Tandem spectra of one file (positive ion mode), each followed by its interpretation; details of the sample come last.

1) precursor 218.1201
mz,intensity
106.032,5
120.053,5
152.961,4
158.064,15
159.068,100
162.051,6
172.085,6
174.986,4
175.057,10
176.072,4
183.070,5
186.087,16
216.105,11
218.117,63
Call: C13H16NO2+; most likely C13H15NO2 as [M+H]+. No structure assigned. This scan alone may not settle the call. Estimated probability 0.76. tR 180 s.
Assigned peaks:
m/z 218.117 C13H16NO2+ (precursor)
m/z 176.072 C10H10NO2+
Structure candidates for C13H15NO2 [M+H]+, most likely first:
2-butyl-1-hydroxyquinolin-4-one, CCCCc1cc(=O)c2ccccc2n1O: 10%
CC(C)Cc1cc(=O)c2ccccc2n1O (in silico): 4%
not listed: 86%

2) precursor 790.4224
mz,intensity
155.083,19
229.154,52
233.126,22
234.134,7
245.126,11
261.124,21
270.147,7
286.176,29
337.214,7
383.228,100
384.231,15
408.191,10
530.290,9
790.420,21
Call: C41H56N7O9+; most likely C41H55N7O9 as [M+H]+. No structure assigned. This scan alone may not settle the call. Estimated probability 0.72. tR 178 s.
Assigned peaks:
m/z 790.420 C41H56N7O9+ (precursor)
m/z 233.126 C8H17N4O4+
m/z 229.154 C11H21N2O3+
m/z 155.083 C7H11N2O2+
Structure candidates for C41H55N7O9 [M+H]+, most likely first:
CCC(C)C(NC(=O)C1CCCN1C(=O)CNC(=O)C1CCCN1C(=O)C(Cc1ccccc1)NC(=O)C1CCCN1C(=O)C(N)Cc1ccc(O)cc1)C(=O)O: 44%
not listed: 56%

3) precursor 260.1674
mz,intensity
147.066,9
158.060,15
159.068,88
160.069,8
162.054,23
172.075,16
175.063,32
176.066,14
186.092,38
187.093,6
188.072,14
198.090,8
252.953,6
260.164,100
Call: Probably not a sample metabolite as such: calcium adduct ion, CaC15H26N+. Estimated probability 0.70. tR 196 s.

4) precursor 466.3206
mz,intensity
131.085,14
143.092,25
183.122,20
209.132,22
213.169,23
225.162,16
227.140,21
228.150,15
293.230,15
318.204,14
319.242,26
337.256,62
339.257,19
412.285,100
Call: Ion formula probably C26H44NO6+. Class: Steroids and steroid derivatives. Estimated probability 0.88. tR 215 s.
Assigned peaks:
m/z 412.285 C26H38NO3+
m/z 319.242 C24H31+
m/z 293.230 C15H33O5+
m/z 225.162 C17H21+
m/z 209.132 C16H17+
m/z 131.085 C10H11+

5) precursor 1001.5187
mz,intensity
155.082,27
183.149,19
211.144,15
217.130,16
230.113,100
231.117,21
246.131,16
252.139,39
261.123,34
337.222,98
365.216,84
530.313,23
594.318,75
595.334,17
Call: C50H69N10O12+; most likely C50H68N10O12 as [M+H]+. No structure assigned. This scan alone may not settle the call. Estimated probability 0.85. tR 172 s.
Assigned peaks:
m/z 217.130 C8H17N4O3+
m/z 211.144 C11H19N2O2+
m/z 183.149 C10H19N2O+
m/z 155.082 C7H11N2O2+
Structure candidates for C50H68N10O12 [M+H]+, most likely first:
CCC(C)C(NC(=O)C1CCCN1C(=O)CNC(=O)C1CCCN1C(=O)C(Cc1ccccc1)NC(=O)C1CCCN1C(=O)C(N)Cc1ccc(O)cc1)C(=O)N1CCCC1C(=O)NC(CC(N)=O)C(=O)O: 31%
not listed: 69%

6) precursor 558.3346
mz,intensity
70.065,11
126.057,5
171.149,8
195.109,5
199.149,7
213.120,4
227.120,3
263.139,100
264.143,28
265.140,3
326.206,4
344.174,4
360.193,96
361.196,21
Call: Likely CC(C)C(N)C(=O)NC(C(=O)N1CCCC1C(=O)N1CCCC1C(=O)NC(Cc1ccccc1)C(=O)O)C(C)C or a close isomer (C29H43N5O6, [M+H]+). Class: Polypeptides. Estimated probability 0.76. tR 165 s.
Assigned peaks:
m/z 360.193 C19H26N3O4+
m/z 263.139 C14H19N2O3+
m/z 213.120 C5H17N4O5+
m/z 199.149 C15H19+
m/z 195.109 C5H15N4O4+
m/z 171.149 C9H19N2O+
m/z 70.065 C4H8N+
Structure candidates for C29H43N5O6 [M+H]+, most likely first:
CC(C)C(N)C(=O)NC(C(=O)N1CCCC1C(=O)N1CCCC1C(=O)NC(Cc1ccccc1)C(=O)O)C(C)C: 76%
not listed: 24%

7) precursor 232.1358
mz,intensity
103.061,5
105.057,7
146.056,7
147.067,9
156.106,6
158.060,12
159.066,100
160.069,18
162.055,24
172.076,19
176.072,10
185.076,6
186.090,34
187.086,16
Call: C14H18NO2+; most likely C14H17NO2 as [M+H]+. No structure assigned. Class: Quinolines and derivatives. This scan alone may not settle the call. Estimated probability 0.91. tR 205 s.
Assigned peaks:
m/z 186.090 C12H12NO+
m/z 176.072 C10H10NO2+
m/z 172.076 C11H10NO+
m/z 162.055 C9H8NO2+
m/z 158.060 C10H8NO+
Structure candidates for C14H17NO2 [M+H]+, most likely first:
1-hydroxy-2-pentylquinolin-4-one, CCCCCc1cc(=O)c2ccccc2n1O: 45%
not listed: 55%

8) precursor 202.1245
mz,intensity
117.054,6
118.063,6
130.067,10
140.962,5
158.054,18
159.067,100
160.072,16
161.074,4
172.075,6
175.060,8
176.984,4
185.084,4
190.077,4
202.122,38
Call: [M+H]+ of C13H15NO; best candidate, uncertain: 2-butyl-1H-quinolin-4-one, CCCCc1cc(=O)c2ccccc2[nH]1. This scan alone may not settle the call. Estimated probability 0.59. tR 170 s.
Assigned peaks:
m/z 202.122 C13H16NO+ (precursor)
m/z 172.075 C11H10NO+
m/z 130.067 C9H8N+
m/z 118.063 C8H8N+
Structure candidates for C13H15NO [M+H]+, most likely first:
2-butyl-1H-quinolin-4-one, CCCCc1cc(=O)c2ccccc2[nH]1: 59%
2-(2-methylpropyl)-1H-quinolin-4-one, CC(C)Cc1cc(=O)c2ccccc2[nH]1: 3%
not listed: 38%

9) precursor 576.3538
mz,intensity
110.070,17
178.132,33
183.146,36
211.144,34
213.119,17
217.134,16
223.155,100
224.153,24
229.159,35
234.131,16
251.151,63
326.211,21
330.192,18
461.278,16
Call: C28H46N7O6+; most likely C28H45N7O6 as [M+H]+. No structure assigned. Class: Polypeptides. This scan alone may not settle the call. Estimated probability 0.89. tR 157 s.
Assigned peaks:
m/z 461.278 C24H37N4O5+
m/z 229.159 C16H21O+
m/z 217.134 C13H17N2O+
m/z 213.119 C5H17N4O5+
m/z 211.144 C11H19N2O2+
m/z 178.132 C10H16N3+
m/z 110.070 C5H8N3+
Structure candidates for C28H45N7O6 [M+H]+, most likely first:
CC(C)CC(NC(=O)C1CCCN1C(=O)C(CC(C)C)NC(=O)C(N)Cc1cnc[nH]1)C(=O)N1CCCC1C(=O)O: 30%
CCC(C)C(NC(=O)C1CCCN1C(=O)C(NC(=O)C(N)Cc1cnc[nH]1)C(C)CC)C(=O)N1CCCC1C(=O)O (in silico): 3%
CCC(C)C(NC(=O)C(N)Cc1cnc[nH]1)C(=O)N1CCCC1C(=O)NC(CC(C)C)C(=O)N1CCCC1C(=O)O (in silico): 3%
not listed: 64%

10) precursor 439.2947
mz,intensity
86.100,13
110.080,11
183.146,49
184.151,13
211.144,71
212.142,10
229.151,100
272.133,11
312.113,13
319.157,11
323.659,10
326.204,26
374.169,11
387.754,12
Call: Ion formula probably C22H39N4O5+. Some main peaks are unassigned, so the spectrum may be mixed. tR 170 s.

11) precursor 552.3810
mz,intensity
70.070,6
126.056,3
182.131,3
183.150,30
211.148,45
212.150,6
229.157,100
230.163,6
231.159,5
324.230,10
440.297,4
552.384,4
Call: C28H50N5O6+; most likely C28H49N5O6 as [M+H]+. No structure assigned. This scan alone may not settle the call. Estimated probability 0.78. tR 180 s.
Assigned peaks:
m/z 324.230 C17H30N3O3+
m/z 211.148 C16H19+
m/z 183.150 C10H19N2O+
Structure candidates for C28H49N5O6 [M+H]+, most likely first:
CCC(C)C(N)C(=O)N1CCCC1C(=O)NC(C(=O)N1CCCC1C(=O)NC(C(=O)O)C(C)CC)C(C)CC (in silico): 11%
CC(C)CC(N)C(=O)N1CCCC1C(=O)NC(CC(C)C)C(=O)N1CCCC1C(=O)NC(CC(C)C)C(=O)O: 4%
not listed: 85%

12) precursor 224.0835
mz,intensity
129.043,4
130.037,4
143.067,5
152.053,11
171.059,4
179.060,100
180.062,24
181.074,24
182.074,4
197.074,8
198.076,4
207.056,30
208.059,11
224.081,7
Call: [M+H]+ of C13H9N3O; best candidate, uncertain: phenazine-1-carboxamide, NC(=O)c1cccc2nc3ccccc3nc12. This scan alone may not settle the call. Estimated probability 0.62. tR 186 s.
Assigned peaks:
m/z 224.081 C13H10N3O+ (precursor)
m/z 207.056 C13H7N2O+
m/z 179.060 C12H7N2+
Structure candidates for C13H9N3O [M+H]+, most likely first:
phenazine-1-carboxamide, NC(=O)c1cccc2nc3ccccc3nc12: 62%
not listed: 38%

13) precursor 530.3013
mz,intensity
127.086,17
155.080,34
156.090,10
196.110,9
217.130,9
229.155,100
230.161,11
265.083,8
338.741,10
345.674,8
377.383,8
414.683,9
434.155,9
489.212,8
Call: [M+H]+ of C27H39N5O6; a weak lead is CCC(C)C(NC(=O)C1CCCN1C(=O)CNC(=O)C1CCCN1C(=O)C(N)Cc1ccccc1)C(=O)O or something close to it. Class: Polypeptides. This scan alone may not settle the call. Estimated probability 0.52. tR 178 s.
Assigned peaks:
m/z 229.155 C11H21N2O3+
m/z 217.130 C8H17N4O3+
m/z 127.086 C6H11N2O+
Structure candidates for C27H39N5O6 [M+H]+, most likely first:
CCC(C)C(NC(=O)C1CCCN1C(=O)CNC(=O)C1CCCN1C(=O)C(N)Cc1ccccc1)C(=O)O: 33%
CC(C)CC(NC(=O)C1CCCN1C(=O)CNC(=O)C1CCCN1C(=O)C(N)Cc1ccccc1)C(=O)O (in silico): 7%
CCC(C)C(NC(=O)C1CCCN1C(=O)C(Cc1ccccc1)NC(=O)C1CCCN1C(=O)CN)C(=O)O: 3%
not listed: 57%

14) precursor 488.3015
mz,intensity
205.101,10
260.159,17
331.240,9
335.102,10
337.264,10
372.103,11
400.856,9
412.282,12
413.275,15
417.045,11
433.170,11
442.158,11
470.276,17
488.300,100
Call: The ion is C26H43NNaO6+. Another ion of the same compound would help confirm this. tR 215 s.

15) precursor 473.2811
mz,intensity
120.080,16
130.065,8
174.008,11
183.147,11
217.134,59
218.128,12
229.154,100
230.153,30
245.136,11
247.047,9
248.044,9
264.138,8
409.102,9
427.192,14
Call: C25H37N4O5+; most likely C25H36N4O5 as [M+H]+. No structure assigned. This scan alone may not settle the call. Estimated probability 0.80. tR 167 s.
Assigned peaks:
m/z 264.138 C18H18NO+
m/z 247.047 C10H7N4O4+
m/z 245.136 C12H21O5+
m/z 230.153 C15H20NO+
m/z 229.154 C11H21N2O3+
m/z 218.128 C12H16N3O+
m/z 217.134 C13H17N2O+
m/z 130.065 C9H8N+
m/z 120.080 C8H10N+
Structure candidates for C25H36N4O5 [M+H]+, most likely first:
CCC(C)C(NC(=O)C1CCCN1C(=O)C(Cc1ccccc1)NC(=O)C1CCCN1)C(=O)O (in silico): 14%
not listed: 86%

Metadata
Organism: Pseudomonas aeruginosa
Instrument: microTOF LC
Preparation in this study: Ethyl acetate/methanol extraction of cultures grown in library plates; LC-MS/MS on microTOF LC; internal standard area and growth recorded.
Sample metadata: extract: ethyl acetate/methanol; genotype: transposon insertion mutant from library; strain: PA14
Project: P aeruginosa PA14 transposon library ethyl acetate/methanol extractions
Keywords: proteomics
